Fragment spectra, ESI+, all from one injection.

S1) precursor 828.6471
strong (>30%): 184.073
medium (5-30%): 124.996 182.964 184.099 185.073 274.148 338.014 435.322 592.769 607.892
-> Tentative composition C47H91NO8P+. Class: Glycerophospholipids. Elutes at 7.5 min.

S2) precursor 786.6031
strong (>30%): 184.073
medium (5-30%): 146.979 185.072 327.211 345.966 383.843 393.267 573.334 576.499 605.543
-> Assigned ions: 576.499 C36H66NO4+, 327.211 C25H27+. Tentative composition C44H85NO8P+. Class: Glycerophospholipids. Elutes at 7.5 min.

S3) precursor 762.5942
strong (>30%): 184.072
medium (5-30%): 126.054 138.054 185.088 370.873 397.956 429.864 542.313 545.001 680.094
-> A weak lead: PC 34:0, C42H84NO8P, [M+H]+. This scan alone may not settle the call. Elutes at 7.5 min.

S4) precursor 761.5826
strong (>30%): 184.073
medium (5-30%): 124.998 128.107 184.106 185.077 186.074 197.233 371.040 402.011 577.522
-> Main product ions: 186.074 C8H12NO4+, 128.107 C7H14NO+. Likely formula C41H78NO8P ([M+NH4]+, ion C41H82N2O8P+). Class: Glycerophospholipids. Elutes at 8.0 min.

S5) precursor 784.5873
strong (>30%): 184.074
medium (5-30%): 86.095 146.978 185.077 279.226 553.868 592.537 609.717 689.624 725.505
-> Assigned ions: 725.505 C41H74O8P+, 592.537 C34H75NO4P+. Likely the lipid PC 36:3 (C44H82NO8P, [M+H]+). Elutes at 8.9 min.

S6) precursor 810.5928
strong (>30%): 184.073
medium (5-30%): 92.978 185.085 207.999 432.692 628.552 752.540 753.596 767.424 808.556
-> A weak lead: PC 38:4, C46H84NO8P, [M+H]+. This scan alone may not settle the call. Elutes at 8.9 min.

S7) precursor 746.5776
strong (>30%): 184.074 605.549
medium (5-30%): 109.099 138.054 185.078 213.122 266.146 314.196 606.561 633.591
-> Unknown. Elutes at 9.6 min.

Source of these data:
Mass spectrometer: maXis
Sample: run type: blank
Dataset: 3D WinCF Tubes
